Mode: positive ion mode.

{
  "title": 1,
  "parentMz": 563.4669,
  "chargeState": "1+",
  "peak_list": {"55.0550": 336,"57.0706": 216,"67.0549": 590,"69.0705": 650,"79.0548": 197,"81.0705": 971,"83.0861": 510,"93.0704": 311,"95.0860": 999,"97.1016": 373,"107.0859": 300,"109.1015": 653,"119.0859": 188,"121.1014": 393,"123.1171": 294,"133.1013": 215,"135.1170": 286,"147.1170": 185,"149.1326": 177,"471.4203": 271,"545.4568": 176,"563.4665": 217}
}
Ion formula probably C33H64NaO5+. Another ion of the same compound would help confirm this. (p = 0.82). RT = 871 s.
Fragment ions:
- 55.0550 C4H7+
- 57.0706 C4H9+
- 67.0549 C5H7+
- 69.0705 C5H9+
- 79.0548 C6H7+
- 81.0705 C6H9+
- 83.0861 C6H11+
- 93.0704 C7H9+
- 95.0860 C7H11+
- 97.1016 C7H13+
- 107.0859 C8H11+
- 109.1015 C8H13+
- 119.0859 C9H11+
- 121.1014 C9H13+
- 123.1171 C9H15+
- 133.1013 C10H13+
- 135.1170 C10H15+
- 147.1170 C11H15+
- 149.1326 C11H17+
- 471.4203 C32H55O2+
- 545.4568 C33H62NaO4+
- 563.4665 precursor

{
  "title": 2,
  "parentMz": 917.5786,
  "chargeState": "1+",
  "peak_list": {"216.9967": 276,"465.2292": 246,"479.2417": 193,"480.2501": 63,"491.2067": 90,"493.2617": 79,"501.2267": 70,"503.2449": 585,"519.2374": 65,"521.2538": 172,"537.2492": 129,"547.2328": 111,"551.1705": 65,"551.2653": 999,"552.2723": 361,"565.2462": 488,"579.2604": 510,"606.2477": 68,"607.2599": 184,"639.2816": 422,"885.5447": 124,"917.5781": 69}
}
Ion formula probably C56H77N4O7+. (p = 0.54). RT = 873 s.
Chance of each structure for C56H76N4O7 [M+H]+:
- C=Cc1c(C)c2cc3nc(c4c5nc(cc6[nH]c(cc1[nH]2)c(C)c6CC)C(C)=C5C(=O)OC4(OC)C(=O)OC)C(CCC(=O)OCC=C(C)CCCC(C)CCCC(C)CCCC(C)C)C3C 0.27
- C=Cc1c2[nH]c(c1C)C=C1N=C(C(=C(O)C(=O)OC)C3=NC(=CC4=NC(=C2)C(C)=C4CC)C(C)=C3C(=O)OC)C(CCC(=O)OCC=C(C)CCCC(C)CCCC(C)CCCC(C)C)C1C 0.04
- not listed 0.69
Fragment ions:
- 216.9967 C5H3N3O7+•
- 479.2417 C27H33N3O5+•
- 480.2501 C27H34N3O5+
- 493.2617 C31H33N4O2+
- 537.2492 C29H35N3O7+•
- 547.2328 C30H33N3O7+•
- 551.2653 C30H37N3O7+•
- 552.2723 C30H38N3O7+
- 565.2462 C33H33N4O5+
- 579.2604 C34H35N4O5+
- 607.2599 C37H37NO7+•
- 639.2816 C36H39N4O7+
- 917.5781 precursor

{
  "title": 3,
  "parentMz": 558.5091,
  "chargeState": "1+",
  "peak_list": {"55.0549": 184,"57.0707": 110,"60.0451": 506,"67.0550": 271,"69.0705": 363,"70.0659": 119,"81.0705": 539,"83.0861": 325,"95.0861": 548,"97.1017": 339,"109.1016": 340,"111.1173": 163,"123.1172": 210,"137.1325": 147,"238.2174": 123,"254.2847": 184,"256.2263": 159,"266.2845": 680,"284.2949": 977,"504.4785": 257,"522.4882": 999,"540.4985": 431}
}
Probably Cer 33:0;O4, C33H67NO5, as [M+H]+. (p = 0.88). RT = 879 s.
Fragment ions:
- 55.0549 C4H7+
- 57.0707 C4H9+
- 60.0451 C2H6NO+
- 67.0550 C5H7+
- 69.0705 C5H9+
- 70.0659 C4H8N+
- 81.0705 C6H9+
- 83.0861 C6H11+
- 95.0861 C7H11+
- 97.1017 C7H13+
- 109.1016 C8H13+
- 111.1173 C8H15+
- 123.1172 C9H15+
- 137.1325 C10H17+
- 238.2174 C15H28NO+
- 254.2847 C17H36N+
- 266.2845 C18H36N+
- 284.2949 C18H38NO+
- 504.4785 C33H62NO2+
- 522.4882 C33H64NO3+

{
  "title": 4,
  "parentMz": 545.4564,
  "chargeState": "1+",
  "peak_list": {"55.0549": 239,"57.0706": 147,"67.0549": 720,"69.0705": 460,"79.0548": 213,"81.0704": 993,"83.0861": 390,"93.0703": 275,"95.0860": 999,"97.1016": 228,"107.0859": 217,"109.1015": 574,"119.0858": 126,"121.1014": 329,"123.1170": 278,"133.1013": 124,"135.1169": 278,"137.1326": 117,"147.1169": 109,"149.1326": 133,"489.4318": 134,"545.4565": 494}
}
Ion formula probably C35H61O4+. (p = 0.70). RT = 880 s.
Fragment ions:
- 55.0549 C4H7+
- 57.0706 C4H9+
- 67.0549 C5H7+
- 69.0705 C5H9+
- 79.0548 C6H7+
- 81.0704 C6H9+
- 83.0861 C6H11+
- 93.0703 C7H9+
- 95.0860 C7H11+
- 97.1016 C7H13+
- 107.0859 C8H11+
- 109.1015 C8H13+
- 119.0858 C9H11+
- 121.1014 C9H13+
- 123.1170 C9H15+
- 133.1013 C10H13+
- 135.1169 C10H15+
- 137.1326 C10H17+
- 147.1169 C11H15+
- 149.1326 C11H17+
- 489.4318 C32H57O3+
- 545.4565 precursor

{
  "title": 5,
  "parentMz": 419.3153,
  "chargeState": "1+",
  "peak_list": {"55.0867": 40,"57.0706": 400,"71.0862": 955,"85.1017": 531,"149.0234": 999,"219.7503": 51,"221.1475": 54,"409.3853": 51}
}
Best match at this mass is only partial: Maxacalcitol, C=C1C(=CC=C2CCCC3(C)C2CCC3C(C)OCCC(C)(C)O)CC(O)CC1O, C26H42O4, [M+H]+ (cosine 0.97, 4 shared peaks). Tentative formulas, best first: C26H43O4+ (79% of fragment height). The first would be C26H42O4 as [M+H]+. Under C26H43O4+: fragments: 149.0234 C8H5O3+, 85.1017 C6H13+, 71.0862 C5H11+, 57.0706 C4H9+. RT = 880 s

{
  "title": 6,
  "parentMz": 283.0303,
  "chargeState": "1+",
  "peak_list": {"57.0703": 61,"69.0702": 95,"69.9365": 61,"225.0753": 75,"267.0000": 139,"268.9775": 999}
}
Reads as inorganic or metal-containing ion. A better scan would help confirm this. (p = 0.78). RT = 883 s

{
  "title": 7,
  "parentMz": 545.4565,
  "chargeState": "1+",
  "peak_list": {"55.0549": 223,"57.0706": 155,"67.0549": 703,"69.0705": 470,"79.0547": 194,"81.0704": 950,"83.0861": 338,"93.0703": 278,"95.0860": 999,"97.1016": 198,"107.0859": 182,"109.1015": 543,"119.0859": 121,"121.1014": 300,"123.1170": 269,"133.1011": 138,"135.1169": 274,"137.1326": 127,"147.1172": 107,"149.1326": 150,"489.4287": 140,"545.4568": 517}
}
Ion formula probably C35H61O4+. (p = 0.70). RT = 885 s.
Fragment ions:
- 55.0549 C4H7+
- 57.0706 C4H9+
- 67.0549 C5H7+
- 69.0705 C5H9+
- 79.0547 C6H7+
- 81.0704 C6H9+
- 83.0861 C6H11+
- 93.0703 C7H9+
- 95.0860 C7H11+
- 97.1016 C7H13+
- 107.0859 C8H11+
- 109.1015 C8H13+
- 119.0859 C9H11+
- 121.1014 C9H13+
- 123.1170 C9H15+
- 133.1011 C10H13+
- 135.1169 C10H15+
- 137.1326 C10H17+
- 147.1172 C11H15+
- 149.1326 C11H17+
- 545.4568 precursor

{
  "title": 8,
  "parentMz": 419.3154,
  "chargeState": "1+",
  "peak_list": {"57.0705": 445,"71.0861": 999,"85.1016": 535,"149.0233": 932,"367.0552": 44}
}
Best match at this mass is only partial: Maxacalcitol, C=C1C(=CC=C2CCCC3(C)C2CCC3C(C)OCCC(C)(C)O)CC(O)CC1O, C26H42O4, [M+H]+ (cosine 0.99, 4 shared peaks). Tentative formulas, best first: C26H43O4+ (94% of fragment height). The first would be C26H42O4 as [M+H]+. Under C26H43O4+: peaks explained: 149.0233 C8H5O3+, 85.1016 C6H13+, 71.0861 C5H11+, 57.0705 C4H9+. RT = 886 s

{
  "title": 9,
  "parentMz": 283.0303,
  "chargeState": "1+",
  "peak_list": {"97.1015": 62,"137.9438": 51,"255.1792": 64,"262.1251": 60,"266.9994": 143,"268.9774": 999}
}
Reads as inorganic or metal-containing ion. A better scan would help confirm this. (p = 0.78). RT = 891 s

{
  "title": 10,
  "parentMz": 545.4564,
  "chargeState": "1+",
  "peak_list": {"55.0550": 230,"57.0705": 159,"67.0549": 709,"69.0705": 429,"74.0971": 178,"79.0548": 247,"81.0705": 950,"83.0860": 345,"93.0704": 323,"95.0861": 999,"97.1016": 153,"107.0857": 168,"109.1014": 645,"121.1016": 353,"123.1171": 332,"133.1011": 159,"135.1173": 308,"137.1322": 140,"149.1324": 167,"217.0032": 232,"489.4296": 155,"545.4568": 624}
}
Ion formula probably C35H61O4+. (p = 0.70). RT = 891 s.
Fragment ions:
- 55.0550 C4H7+
- 57.0705 C4H9+
- 67.0549 C5H7+
- 69.0705 C5H9+
- 79.0548 C6H7+
- 81.0705 C6H9+
- 83.0860 C6H11+
- 93.0704 C7H9+
- 95.0861 C7H11+
- 97.1016 C7H13+
- 107.0857 C8H11+
- 109.1014 C8H13+
- 121.1016 C9H13+
- 123.1171 C9H15+
- 133.1011 C10H13+
- 135.1173 C10H15+
- 137.1322 C10H17+
- 149.1324 C11H17+
- 545.4568 precursor

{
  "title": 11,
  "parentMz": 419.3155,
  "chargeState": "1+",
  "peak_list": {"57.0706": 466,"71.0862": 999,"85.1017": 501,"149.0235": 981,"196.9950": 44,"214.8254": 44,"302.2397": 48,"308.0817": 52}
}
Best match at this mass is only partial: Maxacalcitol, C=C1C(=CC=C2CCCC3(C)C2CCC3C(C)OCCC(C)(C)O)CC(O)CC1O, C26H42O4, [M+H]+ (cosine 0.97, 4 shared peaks). Tentative formulas, best first: C26H43O4+ (64% of fragment height). The first would be C26H42O4 as [M+H]+. Under C26H43O4+: peaks explained: 149.0235 C8H5O3+, 85.1017 C6H13+, 71.0862 C5H11+, 57.0706 C4H9+. RT = 892 s

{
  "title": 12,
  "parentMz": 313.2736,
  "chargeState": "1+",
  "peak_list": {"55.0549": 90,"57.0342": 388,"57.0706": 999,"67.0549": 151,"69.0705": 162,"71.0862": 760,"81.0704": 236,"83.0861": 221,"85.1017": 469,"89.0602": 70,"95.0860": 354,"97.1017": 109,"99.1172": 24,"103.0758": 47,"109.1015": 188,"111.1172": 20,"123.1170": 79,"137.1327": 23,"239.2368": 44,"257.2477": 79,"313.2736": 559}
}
Probably MG 16:0, C19H38O4, as [M+H-H2O]+. (p = 0.84). RT = 894 s.
Fragment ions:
- 55.0549 C4H7+
- 57.0342 C3H5O+
- 57.0706 C4H9+
- 67.0549 C5H7+
- 69.0705 C5H9+
- 71.0862 C5H11+
- 81.0704 C6H9+
- 83.0861 C6H11+
- 85.1017 C6H13+
- 95.0860 C7H11+
- 97.1017 C7H13+
- 103.0758 C5H11O2+
- 109.1015 C8H13+
- 123.1170 C9H15+
- 239.2368 C16H31O+
- 257.2477 C16H33O2+
- 313.2736 precursor

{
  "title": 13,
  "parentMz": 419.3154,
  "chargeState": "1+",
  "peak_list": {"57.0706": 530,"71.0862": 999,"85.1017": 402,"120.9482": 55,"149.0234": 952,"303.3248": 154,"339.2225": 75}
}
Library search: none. No formula scored well. Small ions: 149.0234 C8H5O3+, 85.1017 C6H13+, 71.0862 C5H11+. Often a marker: 149.0234 (phthalate); isomers are possible. RT = 897 s

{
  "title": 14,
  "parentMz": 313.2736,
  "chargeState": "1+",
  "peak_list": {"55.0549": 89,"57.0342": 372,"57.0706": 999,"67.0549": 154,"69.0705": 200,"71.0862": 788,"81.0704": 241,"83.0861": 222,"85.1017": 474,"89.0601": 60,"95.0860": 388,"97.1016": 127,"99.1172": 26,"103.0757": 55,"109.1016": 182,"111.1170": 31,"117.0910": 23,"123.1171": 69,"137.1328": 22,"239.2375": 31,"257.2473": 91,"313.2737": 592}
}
Probably MG 16:0, C19H38O4, as [M+H-H2O]+. (p = 0.84). RT = 905 s.
Fragment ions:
- 55.0549 C4H7+
- 57.0342 C3H5O+
- 57.0706 C4H9+
- 67.0549 C5H7+
- 69.0705 C5H9+
- 71.0862 C5H11+
- 81.0704 C6H9+
- 83.0861 C6H11+
- 85.1017 C6H13+
- 95.0860 C7H11+
- 97.1016 C7H13+
- 103.0757 C5H11O2+
- 109.1016 C8H13+
- 123.1171 C9H15+
- 313.2737 precursor

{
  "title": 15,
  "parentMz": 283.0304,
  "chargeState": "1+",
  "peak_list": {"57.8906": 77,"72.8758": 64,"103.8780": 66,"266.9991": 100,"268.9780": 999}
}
Reads as inorganic or metal-containing ion. (p = 0.65). RT = 905 s

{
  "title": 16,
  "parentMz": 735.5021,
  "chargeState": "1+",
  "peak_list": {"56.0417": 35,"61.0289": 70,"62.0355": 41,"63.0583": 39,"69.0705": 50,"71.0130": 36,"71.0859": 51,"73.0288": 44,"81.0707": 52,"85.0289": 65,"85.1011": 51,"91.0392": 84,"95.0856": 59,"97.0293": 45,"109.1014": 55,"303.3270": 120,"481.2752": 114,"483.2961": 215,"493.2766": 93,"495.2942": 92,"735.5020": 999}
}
Ion formula probably C40H72NaO10+. (p = 0.56). RT = 907 s.
Fragment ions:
- 61.0289 C2H5O2+
- 69.0705 C5H9+
- 71.0130 C3H3O2+
- 71.0859 C5H11+
- 73.0288 C3H5O2+
- 81.0707 C6H9+
- 85.0289 C4H5O2+
- 85.1011 C6H13+
- 91.0392 C3H7O3+
- 95.0856 C7H11+
- 97.0293 C5H5O2+
- 109.1014 C8H13+
- 483.2961 C26H43O8+
- 495.2942 C25H44NaO8+
- 735.5020 precursor

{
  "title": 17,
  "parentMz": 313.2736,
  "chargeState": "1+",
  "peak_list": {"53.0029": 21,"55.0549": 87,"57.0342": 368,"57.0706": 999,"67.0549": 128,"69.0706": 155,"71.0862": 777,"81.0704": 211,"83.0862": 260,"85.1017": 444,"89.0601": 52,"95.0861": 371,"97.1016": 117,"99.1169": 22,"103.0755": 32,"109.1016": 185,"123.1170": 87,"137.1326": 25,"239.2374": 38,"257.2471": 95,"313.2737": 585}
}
Probably MG 16:0, C19H38O4, as [M+H-H2O]+. (p = 0.84). RT = 911 s.
Fragment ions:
- 55.0549 C4H7+
- 57.0342 C3H5O+
- 57.0706 C4H9+
- 67.0549 C5H7+
- 69.0706 C5H9+
- 71.0862 C5H11+
- 81.0704 C6H9+
- 83.0862 C6H11+
- 85.1017 C6H13+
- 95.0861 C7H11+
- 97.1016 C7H13+
- 109.1016 C8H13+
- 123.1170 C9H15+
- 313.2737 precursor

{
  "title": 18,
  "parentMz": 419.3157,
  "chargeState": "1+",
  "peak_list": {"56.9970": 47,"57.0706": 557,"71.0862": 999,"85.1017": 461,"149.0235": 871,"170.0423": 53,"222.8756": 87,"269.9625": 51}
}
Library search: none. No formula scored well. Small ions: 149.0235 C8H5O3+, 85.1017 C6H13+, 71.0862 C5H11+. Often a marker: 149.0235 (phthalate); isomers are possible. RT = 914 s

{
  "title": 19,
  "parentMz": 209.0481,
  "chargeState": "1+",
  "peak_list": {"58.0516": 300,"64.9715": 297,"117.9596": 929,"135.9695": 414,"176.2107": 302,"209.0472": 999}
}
Reads as inorganic or metal-containing ion. A better scan would help confirm this. (p = 0.78). RT = 915 s

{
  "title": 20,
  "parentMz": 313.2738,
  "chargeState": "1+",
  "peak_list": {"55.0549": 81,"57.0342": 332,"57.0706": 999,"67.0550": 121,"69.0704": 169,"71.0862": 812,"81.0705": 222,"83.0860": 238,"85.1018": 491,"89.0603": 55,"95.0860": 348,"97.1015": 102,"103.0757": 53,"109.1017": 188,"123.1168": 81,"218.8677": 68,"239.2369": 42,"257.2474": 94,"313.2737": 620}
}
Probably MG 16:0, C19H38O4, as [M+H-H2O]+. (p = 0.84). RT = 916 s.
Fragment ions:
- 55.0549 C4H7+
- 57.0342 C3H5O+
- 57.0706 C4H9+
- 67.0550 C5H7+
- 69.0704 C5H9+
- 71.0862 C5H11+
- 81.0705 C6H9+
- 83.0860 C6H11+
- 85.1018 C6H13+
- 95.0860 C7H11+
- 97.1015 C7H13+
- 103.0757 C5H11O2+
- 109.1017 C8H13+
- 123.1168 C9H15+
- 239.2369 C16H31O+
- 257.2474 C16H33O2+
- 313.2737 precursor

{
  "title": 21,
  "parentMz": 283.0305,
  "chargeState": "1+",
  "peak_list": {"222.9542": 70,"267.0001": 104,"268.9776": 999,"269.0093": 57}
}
Probably not a sample metabolite as such: iron adduct ion, FeC8H19O5S+. (p = 0.52). RT = 917 s

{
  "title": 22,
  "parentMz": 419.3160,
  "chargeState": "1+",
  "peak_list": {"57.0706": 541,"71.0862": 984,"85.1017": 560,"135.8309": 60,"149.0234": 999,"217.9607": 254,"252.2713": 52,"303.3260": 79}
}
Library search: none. Tentative formulas, best first: C26H43O4+ (58% of fragment height). The first would be C26H42O4 as [M+H]+. Under C26H43O4+: fragment formulas: 149.0234 C8H5O3+, 85.1017 C6H13+, 71.0862 C5H11+, 57.0706 C4H9+. RT = 920 s

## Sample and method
Organism or sample type: Stanieria cyanosphaera SAG 33.87
Instrument: Q Exactive HF
Sample metadata: extract: 80% methanol; material: cell pellet; setting: shaking flask culture
Study: Non-targeted metabolomics with extracts of 20 cyanobacterial strains - contribution to microbeMASST
Accession: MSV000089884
